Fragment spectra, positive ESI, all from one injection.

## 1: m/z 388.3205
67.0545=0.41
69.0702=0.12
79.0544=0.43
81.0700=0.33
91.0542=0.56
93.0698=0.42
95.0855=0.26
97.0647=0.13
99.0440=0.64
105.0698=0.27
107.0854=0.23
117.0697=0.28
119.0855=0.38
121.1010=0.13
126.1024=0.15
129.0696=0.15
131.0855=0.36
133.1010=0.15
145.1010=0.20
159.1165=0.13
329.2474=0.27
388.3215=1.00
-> Main product ions: 99.0440 C5H7O2+, 91.0542 C7H7+, 79.0544 C6H7+. A weak lead: FA 20:5 ester of choline, C25H42NO2, [M]+. Confidence 0.56. Retention 6.5 min.

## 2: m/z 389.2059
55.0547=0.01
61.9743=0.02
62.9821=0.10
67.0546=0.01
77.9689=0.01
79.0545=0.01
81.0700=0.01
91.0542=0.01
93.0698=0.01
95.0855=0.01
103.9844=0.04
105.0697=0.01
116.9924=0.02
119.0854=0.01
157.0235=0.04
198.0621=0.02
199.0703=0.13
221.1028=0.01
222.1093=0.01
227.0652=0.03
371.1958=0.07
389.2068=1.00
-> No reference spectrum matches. No confident formula. Precursor loses H2O to 371.1958. Small ions: 93.0698 C7H9+, 91.0542 C7H7+, 79.0545 C6H7+. Retention 6.5 min.

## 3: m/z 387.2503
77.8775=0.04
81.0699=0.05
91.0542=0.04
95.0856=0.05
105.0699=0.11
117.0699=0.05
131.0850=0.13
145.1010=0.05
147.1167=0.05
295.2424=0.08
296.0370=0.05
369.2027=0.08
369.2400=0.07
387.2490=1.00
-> Fragments: 131.0850 C10H11+, 105.0699 C8H9+. Ion C22H36NaO4+, likely [M+Na]+ of C22H36O4; structure open. Confidence 0.78. Retention 6.7 min.
Ranked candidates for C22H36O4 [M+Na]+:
- 11-Deoxy-16,16-dimethyl-PGE2, CCCCC(C)(C)C(O)C=CC1CCC(=O)C1CC=CCCCC(=O)O, p=11%
- Ciprostene (calcium salt), CCCCCC(O)C=CC1C(O)CC2(C)CC(=CCCCC(=O)O)CC12, p=10%
- CCCCC(CC)C(O)C=CC1CCC(=O)C1CC=CCCCC(=O)O, p=5%
- CCCCCC(O)C=CC1C2CC(C)(CO2)C1CC=CCCCC(=O)O, p=4%
- not listed, p=70%

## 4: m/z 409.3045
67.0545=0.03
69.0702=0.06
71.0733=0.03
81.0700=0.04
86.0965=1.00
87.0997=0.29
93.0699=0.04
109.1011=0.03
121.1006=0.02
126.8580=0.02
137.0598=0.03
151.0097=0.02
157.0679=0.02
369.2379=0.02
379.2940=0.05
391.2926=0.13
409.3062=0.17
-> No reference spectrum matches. Formula candidates: C23H41N2O4+ (score 0.66, explains 54%). If right, neutral C23H40N2O4, [M+H]+. Under C23H41N2O4+: assigned ions: 86.0965 C5H12N+, 81.0700 C6H9+, 69.0702 C5H9+. Retention 6.7 min.

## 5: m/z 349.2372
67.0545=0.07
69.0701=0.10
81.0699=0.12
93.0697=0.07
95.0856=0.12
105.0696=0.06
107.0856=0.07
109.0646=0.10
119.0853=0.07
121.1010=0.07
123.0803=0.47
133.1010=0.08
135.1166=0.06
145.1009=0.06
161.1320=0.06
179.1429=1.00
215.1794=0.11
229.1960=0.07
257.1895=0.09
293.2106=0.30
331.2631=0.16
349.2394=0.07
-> The ion is C21H33O4+. This scan alone may not settle the call. Confidence 0.97. Retention 6.5 min.

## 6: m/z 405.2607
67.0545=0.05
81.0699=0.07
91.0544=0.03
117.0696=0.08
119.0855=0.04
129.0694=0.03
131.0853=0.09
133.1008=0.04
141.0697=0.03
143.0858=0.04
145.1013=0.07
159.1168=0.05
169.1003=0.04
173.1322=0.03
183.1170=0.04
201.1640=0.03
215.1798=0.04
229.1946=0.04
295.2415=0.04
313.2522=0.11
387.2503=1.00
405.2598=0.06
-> Fragment formulas: 387.2503 C22H36NaO4+, 313.2522 C22H33O+, 145.1013 C11H13+, 131.0853 C10H11+, 117.0696 C9H9+, 81.0699 C6H9+. Best ion formula, uncertain: C22H38NaO5+. Confidence 0.84. Retention 6.5 min.
Ranked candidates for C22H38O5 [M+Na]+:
- misoprostol, CCCCC(C)(O)CC=CC1C(O)CC(=O)C1CCCCCCC(=O)OC, p=22%
- 15(R)-15-methyl Prostaglandin F2-alpha methyl ester, CCCCCC(C)(O)C=CC1C(O)CC(O)C1CC=CCCCC(=O)OC, p=5%
- CCCCC(C)(O)CC=CC1C(O)CC(=O)C1CCCCCCC(=O)CO, p=3%
- not listed, p=70%

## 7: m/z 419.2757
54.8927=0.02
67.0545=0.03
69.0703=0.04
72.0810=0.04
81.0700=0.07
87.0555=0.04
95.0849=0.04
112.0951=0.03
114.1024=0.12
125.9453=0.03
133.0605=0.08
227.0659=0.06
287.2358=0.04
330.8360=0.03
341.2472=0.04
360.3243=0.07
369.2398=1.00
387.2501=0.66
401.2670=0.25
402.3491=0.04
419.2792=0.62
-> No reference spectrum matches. Formula candidates: C23H40NaO5+ (score 0.08, explains 56%). Precursor loses CH4O to 387.2501. Small ions: 114.1024 C5H12N3+, 81.0700 C6H9+. Retention 6.5 min.

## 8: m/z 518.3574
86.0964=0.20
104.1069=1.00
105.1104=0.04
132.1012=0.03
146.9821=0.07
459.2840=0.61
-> Peaks explained: 459.2840 C22H45NaO6P+, 104.1069 C5H14NO+, 86.0964 C5H12N+. Likely the lipid LPC O-17:0 (C25H54NO6P, [M+Na]+). Confidence 0.74. Retention 6.8 min.

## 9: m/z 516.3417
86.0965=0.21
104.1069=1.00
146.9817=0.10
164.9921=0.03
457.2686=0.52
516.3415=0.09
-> Fragments: 457.2686 C22H43NaO6P+, 146.9817 C2H5NaO4P+, 104.1069 C5H14NO+, 86.0965 C5H12N+. Ion C25H52NNaO6P+, likely [M+Na]+ of C25H52NO6P; structure open. Class: Glycerophospholipids. Confidence 0.98. Retention 6.7 min.

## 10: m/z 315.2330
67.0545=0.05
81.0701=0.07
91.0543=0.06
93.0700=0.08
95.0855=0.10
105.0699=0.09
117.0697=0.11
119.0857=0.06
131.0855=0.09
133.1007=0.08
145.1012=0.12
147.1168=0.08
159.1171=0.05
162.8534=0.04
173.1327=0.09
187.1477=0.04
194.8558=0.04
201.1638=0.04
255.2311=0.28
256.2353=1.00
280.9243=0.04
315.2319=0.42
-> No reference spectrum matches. No confident formula. Small ions: 145.1012 C11H13+, 117.0697 C9H9+, 95.0855 C7H11+. Retention 6.5 min.

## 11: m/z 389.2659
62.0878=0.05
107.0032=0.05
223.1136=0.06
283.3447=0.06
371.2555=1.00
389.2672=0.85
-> Best ion formula, uncertain: C22H38NaO4+. Confidence 0.73. Retention 6.9 min.

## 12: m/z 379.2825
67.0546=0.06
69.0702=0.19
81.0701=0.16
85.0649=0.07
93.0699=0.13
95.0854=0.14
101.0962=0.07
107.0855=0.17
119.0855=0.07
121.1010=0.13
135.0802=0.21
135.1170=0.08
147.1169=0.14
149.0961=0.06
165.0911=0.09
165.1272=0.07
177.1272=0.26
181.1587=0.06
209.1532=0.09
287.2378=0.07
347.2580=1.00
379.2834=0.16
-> Best ion formula, uncertain: C23H39O4+. This scan alone may not settle the call. Confidence 0.71. Retention 6.5 min.

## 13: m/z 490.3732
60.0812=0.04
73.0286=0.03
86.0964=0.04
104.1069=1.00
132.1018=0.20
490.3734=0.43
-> Fragments: 132.1018 C6H14NO2+, 104.1069 C5H14NO+. [M+H]+ of C26H51NO7; probably LDGCC 16:0, CCCCCCCCCCCCCCCC(=O)OCC(O)COC(OCC[N+](C)(C)C)C(=O)[O-] or a near isomer. Confidence 0.84. Retention 6.7 min.
Ranked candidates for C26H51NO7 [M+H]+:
- LDGCC 16:0, CCCCCCCCCCCCCCCC(=O)OCC(O)COC(OCC[N+](C)(C)C)C(=O)[O-], p=84%
- not listed, p=16%

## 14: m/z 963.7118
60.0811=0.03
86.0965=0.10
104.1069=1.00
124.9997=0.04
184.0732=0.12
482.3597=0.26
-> Best ion formula, uncertain: C48H105N2O12P2+. Class: Glycerophospholipids. Confidence 0.89. Retention 6.5 min.

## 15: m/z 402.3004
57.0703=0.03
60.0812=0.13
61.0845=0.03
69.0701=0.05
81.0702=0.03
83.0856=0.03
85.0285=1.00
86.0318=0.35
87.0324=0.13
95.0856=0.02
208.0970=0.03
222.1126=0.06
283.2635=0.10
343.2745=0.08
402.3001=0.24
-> Best ion formula, uncertain: C25H40NO3+. Confidence 0.56. Retention 6.9 min.

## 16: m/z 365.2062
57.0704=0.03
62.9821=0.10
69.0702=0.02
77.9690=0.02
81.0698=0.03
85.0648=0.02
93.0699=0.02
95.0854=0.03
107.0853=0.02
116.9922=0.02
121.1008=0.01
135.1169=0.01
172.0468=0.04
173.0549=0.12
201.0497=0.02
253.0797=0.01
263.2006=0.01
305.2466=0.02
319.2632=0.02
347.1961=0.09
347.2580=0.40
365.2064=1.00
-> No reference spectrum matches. No confident formula. Precursor loses H2O to 347.1961. Small ions: 95.0854 C7H11+, 85.0648 C5H9O+, 81.0698 C6H9+. Retention 6.6 min.

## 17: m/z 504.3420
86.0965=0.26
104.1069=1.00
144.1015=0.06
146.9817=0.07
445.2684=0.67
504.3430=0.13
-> Main product ions: 445.2684 C21H43NaO6P+, 104.1069 C5H14NO+. A weak lead: LPC O-16:0, C24H52NO6P, [M+Na]+. Confidence 0.64. Retention 6.8 min.

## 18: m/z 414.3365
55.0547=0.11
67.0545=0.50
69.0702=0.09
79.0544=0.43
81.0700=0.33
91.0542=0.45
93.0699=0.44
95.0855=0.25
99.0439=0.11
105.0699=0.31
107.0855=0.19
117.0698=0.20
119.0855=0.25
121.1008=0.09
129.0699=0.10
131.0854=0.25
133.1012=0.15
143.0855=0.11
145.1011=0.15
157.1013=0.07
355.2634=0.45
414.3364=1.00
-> Peaks explained: 355.2634 C24H35O2+, 91.0542 C7H7+, 67.0545 C5H7+. Likely the lipid FA 22:6 ester of choline (C27H44NO2, [M]+). Confidence 0.75. Retention 6.9 min.

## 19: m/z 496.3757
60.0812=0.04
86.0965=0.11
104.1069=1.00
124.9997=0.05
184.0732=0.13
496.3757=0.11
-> Main product ions: 184.0732 C5H15NO4P+, 104.1069 C5H14NO+. Likely the lipid LPC O-17:0 (C25H54NO6P, [M+H]+). Confidence 0.80. Retention 6.8 min.

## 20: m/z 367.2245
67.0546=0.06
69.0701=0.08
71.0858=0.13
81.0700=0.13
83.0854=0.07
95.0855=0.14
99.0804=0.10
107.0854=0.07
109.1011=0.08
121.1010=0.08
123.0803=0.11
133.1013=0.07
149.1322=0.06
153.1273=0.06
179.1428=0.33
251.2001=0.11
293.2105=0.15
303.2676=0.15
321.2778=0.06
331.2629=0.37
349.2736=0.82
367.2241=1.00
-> The ion is C22H32NaO3+. This ion alone may not settle the call. Retention 6.9 min.

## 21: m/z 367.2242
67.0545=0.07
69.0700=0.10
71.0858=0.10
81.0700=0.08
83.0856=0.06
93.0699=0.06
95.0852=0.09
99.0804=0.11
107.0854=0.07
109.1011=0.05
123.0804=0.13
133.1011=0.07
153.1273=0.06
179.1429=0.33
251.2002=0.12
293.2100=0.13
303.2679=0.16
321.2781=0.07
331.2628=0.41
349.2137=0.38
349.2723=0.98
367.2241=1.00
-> Best ion formula, uncertain: C22H32NaO3+. This scan alone may not settle the call. Retention 6.5 min.

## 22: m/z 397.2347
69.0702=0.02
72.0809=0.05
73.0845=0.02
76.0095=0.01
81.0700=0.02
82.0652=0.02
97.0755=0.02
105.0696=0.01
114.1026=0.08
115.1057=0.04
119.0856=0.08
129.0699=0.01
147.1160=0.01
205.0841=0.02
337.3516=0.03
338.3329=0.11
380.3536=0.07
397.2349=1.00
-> Best ion formula, uncertain: C23H34NaO4+. This scan alone may not settle the call. Retention 6.8 min.

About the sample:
Source given for the study: environmental samples
Mass spectrometer: Q Exactive
Method: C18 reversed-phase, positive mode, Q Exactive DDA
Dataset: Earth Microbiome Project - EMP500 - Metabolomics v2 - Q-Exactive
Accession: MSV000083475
